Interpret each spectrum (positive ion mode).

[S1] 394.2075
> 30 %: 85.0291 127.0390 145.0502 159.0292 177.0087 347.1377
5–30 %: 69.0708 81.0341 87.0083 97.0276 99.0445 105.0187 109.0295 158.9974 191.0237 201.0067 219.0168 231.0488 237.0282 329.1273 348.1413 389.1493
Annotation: C17H32NO9+; most likely C17H28O9 as [M+NH4]+. No structure assigned. tR 267 s.

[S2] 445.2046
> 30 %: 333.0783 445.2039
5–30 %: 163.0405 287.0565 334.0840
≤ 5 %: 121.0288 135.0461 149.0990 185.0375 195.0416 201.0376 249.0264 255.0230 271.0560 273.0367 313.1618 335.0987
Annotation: [M+Na]+ of C19H34O10; a weak lead is 1-Octen-3-yl primeveroside, C=CC(CCCCC)OC1OC(COC2OCC(O)C(O)C2O)C(O)C(O)C1O or something close to it. A better scan would help confirm this. tR 237 s.
Candidates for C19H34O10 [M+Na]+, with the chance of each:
- 1-Octen-3-yl primeveroside, C=CC(CCCCC)OC1OC(COC2OCC(O)C(O)C2O)C(O)C(O)C1O, p=30%
- none of these, p=70%
Peak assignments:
- 121.0288 C7H5O2+
- 201.0376 C6H10NaO6+
- 313.1618 C14H26NaO6+
- 333.0783 C11H18NaO10+
- 445.2039 precursor

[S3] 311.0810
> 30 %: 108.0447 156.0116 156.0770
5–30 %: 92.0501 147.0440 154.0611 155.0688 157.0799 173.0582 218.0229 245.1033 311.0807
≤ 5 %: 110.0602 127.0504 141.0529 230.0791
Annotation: [M+H]+ of C12H14N4O4S, probably Sulfadimethoxine, COc1cc(NS(=O)(=O)c2ccc(N)cc2)nc(OC)n1. Class: Benzene and substituted derivatives. tR 244 s.
Candidates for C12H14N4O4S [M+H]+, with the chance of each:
- Sulfadimethoxine, COc1cc(NS(=O)(=O)c2ccc(N)cc2)nc(OC)n1, p=79%
- sulphamoprine, COc1cc(OC)nc(NS(=O)(=O)c2ccc(N)cc2)n1, p=9%
- Sulfadoxine, COc1ncnc(NS(=O)(=O)c2ccc(N)cc2)c1OC, p=5%
- none of these, p=7%
Peak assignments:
- 92.0501 C6H6N+ (*c1ccc(N)cc1)
- 108.0447 C6H6NO+
- 147.0440 C9H7O2+
- 154.0611 C6H8N3O2+ (*Nc1cc(OC)nc(OC)n1)
- 156.0116 C6H6NO2S+ (*S(=O)(=O)c1ccc(N)cc1)
- 156.0770 C6H10N3O2+ (*Nc1cc(OC)nc(OC)n1)
- 218.0229 C6H8N3O4S+ (*S(=O)(=O)Nc1cc(OC)nc(OC)n1)
- 245.1033 C12H13N4O2+
- 311.0807 precursor

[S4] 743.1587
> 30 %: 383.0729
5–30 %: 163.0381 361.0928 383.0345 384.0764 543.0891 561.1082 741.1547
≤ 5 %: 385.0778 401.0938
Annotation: Best ion formula, uncertain: C36H32NaO16+. tR 280 s.
Peak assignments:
- 361.0928 C18H17O8+
- 383.0729 C18H16NaO8+
- 543.0891 C27H20NaO11+

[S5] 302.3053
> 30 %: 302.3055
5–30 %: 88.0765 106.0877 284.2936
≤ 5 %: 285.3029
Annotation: Composition C18H40NO2+; not identified further. tR 363 s.

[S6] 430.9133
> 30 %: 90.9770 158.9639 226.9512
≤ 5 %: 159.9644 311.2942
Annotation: Likely inorganic or metal-containing ion. tR 730 s.

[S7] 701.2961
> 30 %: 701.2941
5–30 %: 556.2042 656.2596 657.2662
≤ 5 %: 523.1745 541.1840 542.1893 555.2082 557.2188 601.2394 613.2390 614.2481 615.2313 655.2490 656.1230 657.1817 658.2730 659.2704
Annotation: Best ion formula, uncertain: C39H42N4NaO7+. This ion alone may not settle the call. tR 541 s.
Peak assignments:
- 541.1840 C31H26N4NaO4+
- 556.2042 C29H31N3NaO7+
- 656.2596 C37H37N4NaO6+•
- 701.2941 precursor

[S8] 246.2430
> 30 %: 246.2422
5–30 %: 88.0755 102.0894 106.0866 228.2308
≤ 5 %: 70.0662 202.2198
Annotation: Composition C14H32NO2+; not identified further. A better scan would help confirm this. tR 283 s.

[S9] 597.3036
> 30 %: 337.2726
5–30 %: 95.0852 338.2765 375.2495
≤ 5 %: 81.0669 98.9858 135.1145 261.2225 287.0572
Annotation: Best ion formula, uncertain: C27H50O12P+. This ion alone may not settle the call. tR 374 s.

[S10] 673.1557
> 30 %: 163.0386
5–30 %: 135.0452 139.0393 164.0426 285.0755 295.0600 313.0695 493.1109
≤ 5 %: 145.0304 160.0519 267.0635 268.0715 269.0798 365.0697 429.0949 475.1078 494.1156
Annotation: C35H29O14+; most likely C35H28O14 as [M+H]+. No structure assigned. A better scan would help confirm this. tR 297 s.
Peak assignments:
- 139.0393 C7H7O3+
- 163.0386 C9H7O3+
- 285.0755 C16H13O5+
- 295.0600 C17H11O5+

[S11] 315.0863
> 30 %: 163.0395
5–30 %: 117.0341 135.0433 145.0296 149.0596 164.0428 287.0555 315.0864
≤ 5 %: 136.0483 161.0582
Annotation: C17H15O6+; most likely C17H14O6 as [M+H]+. No structure assigned. tR 282 s.
Candidates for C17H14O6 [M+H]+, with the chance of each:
- 3,4-Dihydroxycinnamoyl-(Z)-2-(3,4-dihydroxyphenyl)ethenol, O=C(C=Cc1ccc(O)c(O)c1)OC=Cc1ccc(O)c(O)c1, p=27%
- O=C(C=Cc1ccc(O)c(O)c1)Cc1ccc(O)cc1C(=O)O, p=6%
- O=C(C=Cc1ccc(O)c(O)c1)OC=Cc1cc(O)cc(O)c1, p=4%
- none of these, p=63%
Peak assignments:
- 117.0341 C8H5O+
- 135.0433 C8H7O2+
- 149.0596 C9H9O2+
- 163.0395 C9H7O3+
- 287.0555 C15H11O6+
- 315.0864 precursor

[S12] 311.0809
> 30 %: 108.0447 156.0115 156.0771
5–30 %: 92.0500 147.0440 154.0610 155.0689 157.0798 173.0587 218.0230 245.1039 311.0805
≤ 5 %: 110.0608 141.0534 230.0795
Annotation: [M+H]+ of C12H14N4O4S, probably Sulfadimethoxine, COc1cc(NS(=O)(=O)c2ccc(N)cc2)nc(OC)n1. Class: Benzene and substituted derivatives. tR 246 s.
Candidates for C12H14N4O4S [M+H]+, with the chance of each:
- Sulfadimethoxine, COc1cc(NS(=O)(=O)c2ccc(N)cc2)nc(OC)n1, p=79%
- sulphamoprine, COc1cc(OC)nc(NS(=O)(=O)c2ccc(N)cc2)n1, p=9%
- Sulfadoxine, COc1ncnc(NS(=O)(=O)c2ccc(N)cc2)c1OC, p=5%
- none of these, p=7%
Peak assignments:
- 92.0500 C6H6N+ (*c1ccc(N)cc1)
- 108.0447 C6H6NO+
- 147.0440 C9H7O2+
- 154.0610 C6H8N3O2+ (*Nc1cc(OC)nc(OC)n1)
- 156.0115 C6H6NO2S+ (*S(=O)(=O)c1ccc(N)cc1)
- 156.0771 C6H10N3O2+ (*Nc1cc(OC)nc(OC)n1)
- 218.0230 C6H8N3O4S+ (*S(=O)(=O)Nc1cc(OC)nc(OC)n1)
- 245.1039 C12H13N4O2+
- 311.0805 precursor

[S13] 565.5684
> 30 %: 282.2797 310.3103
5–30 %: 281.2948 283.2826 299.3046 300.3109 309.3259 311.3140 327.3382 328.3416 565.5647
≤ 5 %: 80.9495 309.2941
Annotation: [M+H]+ of C36H72N2O2; probably N-[2-(hexadecanoylamino)ethyl]octadecanamide, CCCCCCCCCCCCCCCCCC(=O)NCCNC(=O)CCCCCCCCCCCCCCC or a near isomer. Class: Fatty Acyls. tR 606 s.
Candidates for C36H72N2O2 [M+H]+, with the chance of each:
- N-[2-(hexadecanoylamino)ethyl]octadecanamide, CCCCCCCCCCCCCCCCCC(=O)NCCNC(=O)CCCCCCCCCCCCCCC, p=73%
- none of these, p=27%
Peak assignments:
- 281.2948 C18H37N2+
- 282.2797 C18H36NO+
- 309.3259 C20H41N2+
- 310.3103 C20H40NO+
- 327.3382 C20H43N2O+
- 565.5647 precursor

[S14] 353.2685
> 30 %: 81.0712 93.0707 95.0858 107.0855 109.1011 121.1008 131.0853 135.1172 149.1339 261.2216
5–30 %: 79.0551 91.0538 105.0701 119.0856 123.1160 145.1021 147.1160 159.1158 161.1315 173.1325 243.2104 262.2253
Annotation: Tentatively the lipid MG 18:3 (C21H36O4, [M+H]+). tR 387 s.
Peak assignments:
- 79.0551 C6H7+
- 91.0538 C7H7+
- 93.0707 C7H9+
- 95.0858 C7H11+
- 105.0701 C8H9+
- 107.0855 C8H11+
- 109.1011 C8H13+
- 119.0856 C9H11+
- 121.1008 C9H13+
- 123.1160 C9H15+
- 131.0853 C10H11+
- 135.1172 C10H15+
- 145.1021 C11H13+
- 147.1160 C11H15+
- 173.1325 C13H17+
- 243.2104 C18H27+
- 261.2216 C18H29O+

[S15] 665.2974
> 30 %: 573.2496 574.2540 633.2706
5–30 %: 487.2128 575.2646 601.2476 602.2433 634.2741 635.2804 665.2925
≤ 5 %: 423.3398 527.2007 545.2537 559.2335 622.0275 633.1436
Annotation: Neutral losses: CH4O to 633.2706. Formula candidates: C38H41N4O7+ (73% of fragment height). tR 528 s.

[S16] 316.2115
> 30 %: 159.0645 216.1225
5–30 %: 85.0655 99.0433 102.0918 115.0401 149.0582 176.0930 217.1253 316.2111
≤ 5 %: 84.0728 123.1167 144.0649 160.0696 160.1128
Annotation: Tentatively COC(=O)CCC(=O)OCCN1C(C)(C)CC(O)CC1(C)C (C16H29NO5, [M+H]+). tR 159 s.
Candidates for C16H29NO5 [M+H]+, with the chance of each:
- COC(=O)CCC(=O)OCCN1C(C)(C)CC(O)CC1(C)C, p=64%
- C=C(CC(=O)OC)OOCCN1C(C)(C)CC(O)CC1(C)C, p=6%
- COC(=O)CCC(=O)OCCN1C(C)(C)CCC(O)C1(C)C, p=3%
- none of these, p=27%
Peak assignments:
- 85.0655 C5H9O+
- 99.0433 C5H7O2+
- 102.0918 C5H12NO+
- 144.0649 C6H10NO3+
- 159.0645 C7H11O4+
- 160.1128 C11H14N+
- 216.1225 C10H18NO4+
- 316.2111 precursor

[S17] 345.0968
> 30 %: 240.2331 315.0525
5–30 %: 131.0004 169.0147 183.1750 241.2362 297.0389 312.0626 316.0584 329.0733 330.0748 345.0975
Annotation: Composition C18H17O7+; not identified further. tR 320 s.

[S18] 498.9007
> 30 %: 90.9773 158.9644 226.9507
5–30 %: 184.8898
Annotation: Reads as salt cluster ion (C7H3O10F6Na6+). tR 727 s.

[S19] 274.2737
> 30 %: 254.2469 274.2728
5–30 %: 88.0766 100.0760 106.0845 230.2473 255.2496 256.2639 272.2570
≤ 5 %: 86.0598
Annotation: Composition C16H36NO2+; not identified further. tR 332 s.

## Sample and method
Source given for the study: food metagenome
Acquired on: maXis
Preparation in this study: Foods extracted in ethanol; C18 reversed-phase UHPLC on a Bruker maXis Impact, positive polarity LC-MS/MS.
Extract: ethanol
Method: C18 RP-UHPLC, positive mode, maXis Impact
Dose: 10x dilution
Material: food
Dataset: FOOD Project - Plate 1
Tags: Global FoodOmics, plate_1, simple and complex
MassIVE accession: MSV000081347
